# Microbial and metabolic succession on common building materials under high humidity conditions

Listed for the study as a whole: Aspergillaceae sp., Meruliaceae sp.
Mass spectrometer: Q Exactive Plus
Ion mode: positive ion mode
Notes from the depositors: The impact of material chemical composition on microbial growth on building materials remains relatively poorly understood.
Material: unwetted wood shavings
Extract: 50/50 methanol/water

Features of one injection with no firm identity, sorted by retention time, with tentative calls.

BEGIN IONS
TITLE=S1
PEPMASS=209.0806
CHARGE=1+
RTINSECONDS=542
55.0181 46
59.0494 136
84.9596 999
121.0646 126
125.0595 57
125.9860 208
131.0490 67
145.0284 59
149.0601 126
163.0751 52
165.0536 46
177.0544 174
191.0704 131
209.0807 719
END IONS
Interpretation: The ion is C11H13O4+.

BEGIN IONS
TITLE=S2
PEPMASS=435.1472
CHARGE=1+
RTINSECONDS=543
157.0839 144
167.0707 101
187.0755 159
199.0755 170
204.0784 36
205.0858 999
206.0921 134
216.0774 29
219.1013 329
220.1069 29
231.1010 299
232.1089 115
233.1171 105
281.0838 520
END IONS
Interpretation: Formula candidates: C16H28NaO12+ (score 0.38, explains 98%).

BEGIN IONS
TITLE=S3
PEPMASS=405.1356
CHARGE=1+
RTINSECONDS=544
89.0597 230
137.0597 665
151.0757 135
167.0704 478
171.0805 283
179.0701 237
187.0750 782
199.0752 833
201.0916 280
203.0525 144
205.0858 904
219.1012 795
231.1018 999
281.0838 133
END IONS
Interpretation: Probably not a sample metabolite as such: calcium adduct ion, CaC17H30O6Cl+.

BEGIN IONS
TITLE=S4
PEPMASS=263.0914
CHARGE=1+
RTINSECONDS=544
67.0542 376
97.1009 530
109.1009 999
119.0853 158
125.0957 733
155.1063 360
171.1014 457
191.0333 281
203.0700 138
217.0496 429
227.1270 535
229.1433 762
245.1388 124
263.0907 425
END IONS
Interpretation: Ion formula probably C14H15O5+.

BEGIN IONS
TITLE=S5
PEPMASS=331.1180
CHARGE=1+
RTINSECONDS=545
91.0541 999 C7H7+
92.0574 84
98.9842 569
114.0911 73
124.8389 59
137.0597 306 C8H9O2+ loss of C10H10O4
149.0234 523 C8H5O3+ loss of C10H14O3
149.0595 440 C9H9O2+ loss of C9H10O4
154.0621 105 C8H10O3+•
215.0704 119 C13H11O3+ loss of C5H8O3
253.0875 112
285.1127 103 C17H17O4+ loss of CH2O2
299.0924 83 C17H15O5+ loss of CH4O
311.9665 65
END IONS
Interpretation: Ion C18H19O6+, likely [M+H]+ of C18H18O6; structure open.

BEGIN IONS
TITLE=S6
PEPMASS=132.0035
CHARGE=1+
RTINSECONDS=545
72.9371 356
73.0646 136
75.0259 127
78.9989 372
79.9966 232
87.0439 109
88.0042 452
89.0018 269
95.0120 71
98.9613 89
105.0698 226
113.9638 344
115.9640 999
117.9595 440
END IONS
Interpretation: Small ions: 95.0120 C5H3O2+.

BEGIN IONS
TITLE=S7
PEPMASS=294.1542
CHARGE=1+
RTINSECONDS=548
111.0074 26
115.0388 182 C5H7O3+ loss of C7H17NO4
129.0182 154 C5H5O4+ loss of C7H19NO3
157.0494 999 C7H9O4+ loss of C5H15NO3
158.0535 28
END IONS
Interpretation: Likely Triethyl citrate, CCOC(=O)CC(O)(CC(=O)OCC)C(=O)OCC (C12H20O7, [M+NH4]+). Class: Carboxylic acids and derivatives.
Ranked candidates for C12H20O7 [M+NH4]+: Triethyl citrate, CCOC(=O)CC(O)(CC(=O)OCC)C(=O)OCC: 0.87 | other: 0.13

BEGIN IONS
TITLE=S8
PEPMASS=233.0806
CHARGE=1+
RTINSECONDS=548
111.0437 170 C6H7O2+ loss of C7H6O2
129.0697 145 C10H9+ loss of C3H4O4
131.0859 41 C10H11+ loss of C3H2O4
155.0700 222
158.0726 38
160.0517 37
173.0808 399
174.0673 370 C11H10O2+•
175.0752 999 C11H11O2+ loss of C2H2O2
187.0751 457 C12H11O2+ loss of CH2O2
189.0909 387 C12H13O2+ loss of CO2
215.0699 166 C13H11O3+ loss of H2O
217.1069 684
233.0800 217 precursor
END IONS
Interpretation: Ion C13H13O4+, likely [M+H]+ of C13H12O4; structure open.

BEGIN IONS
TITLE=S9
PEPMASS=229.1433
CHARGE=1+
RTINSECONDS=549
67.0542 527 C5H7+ loss of C7H14O4
91.0539 94 C7H7+ loss of C5H14O4
95.0854 51 C7H11+ loss of C5H10O4
96.9607 48
109.1010 999 C8H13+ loss of C4H8O4
110.1040 50
119.0854 115 C9H11+ loss of C3H10O4
135.0438 139
137.0961 119 C9H13O+ loss of C3H8O3
145.9296 139
155.1062 168 C9H15O2+ loss of C3H6O2
163.9394 108
165.0910 167 C10H13O2+ loss of C2H8O2
229.1420 460 precursor
END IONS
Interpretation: Ion C12H21O4+, likely [M+H]+ of C12H20O4; structure open.

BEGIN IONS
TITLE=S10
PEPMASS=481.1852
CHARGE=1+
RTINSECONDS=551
73.0283 21
89.0593 27
137.0596 999 C8H9O2+
138.0627 25
149.0589 24
221.0604 28
253.0855 23
265.0860 105 C17H13O3+
285.1113 110 C17H17O4+ loss of C10H12O4
297.1117 94 C18H17O4+ loss of C9H12O4
END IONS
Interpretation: Ion formula probably C27H29O8+.

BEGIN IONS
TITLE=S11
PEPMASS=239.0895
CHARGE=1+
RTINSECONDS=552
59.0494 430 C3H7O+ loss of C7H9NaO4
87.0440 45 C4H7O2+ loss of C6H9NaO3
89.0598 54 C4H9O2+ loss of C6H7NaO3
91.0543 75 C7H7+ loss of C3H9NaO5
103.0753 68 C5H11O2+ loss of C5H5NaO3
105.0334 999 C7H5O+ loss of C3H11NaO4
149.0599 60 C9H9O2+ loss of CH7NaO3
151.0392 97 C8H7O3+ loss of C2H9NaO2
163.0751 880 C10H11O2+ loss of H5NaO3
193.0863 196
202.8036 52
205.0862 255
221.0806 259
239.0896 188 precursor
END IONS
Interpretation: [M+Na]+ of C10H16O5; best candidate, uncertain: Lactone G (AA-DEG), O=C1CCCCC(=O)OCCOCCO1. Another ion of the same compound would help confirm this.

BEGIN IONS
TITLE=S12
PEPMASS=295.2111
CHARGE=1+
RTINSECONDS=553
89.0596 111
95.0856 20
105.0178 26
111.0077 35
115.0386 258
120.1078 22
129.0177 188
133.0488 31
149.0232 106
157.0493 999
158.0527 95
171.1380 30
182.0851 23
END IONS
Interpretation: Small ions: 89.0596 C4H9O2+.

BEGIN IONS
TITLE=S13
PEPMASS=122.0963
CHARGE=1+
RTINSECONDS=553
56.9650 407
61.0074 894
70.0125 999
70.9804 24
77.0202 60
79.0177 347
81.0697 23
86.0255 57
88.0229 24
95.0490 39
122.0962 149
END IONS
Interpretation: Ion formula probably C8H12N+. May be an in-source fragment. Some main peaks are unassigned, so the spectrum may be mixed.

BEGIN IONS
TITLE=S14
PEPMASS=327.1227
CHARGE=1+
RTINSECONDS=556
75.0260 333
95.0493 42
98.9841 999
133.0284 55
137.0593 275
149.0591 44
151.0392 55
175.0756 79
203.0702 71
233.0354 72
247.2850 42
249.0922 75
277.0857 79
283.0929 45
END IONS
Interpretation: Ion formula probably C19H19O5+. A better scan would help confirm this. Some main peaks are unassigned, so the spectrum may be mixed.

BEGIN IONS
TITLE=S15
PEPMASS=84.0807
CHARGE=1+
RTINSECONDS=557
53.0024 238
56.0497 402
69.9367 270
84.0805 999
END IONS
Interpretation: Ion C5H10N+, likely [M+H]+ of C5H9N; structure open.
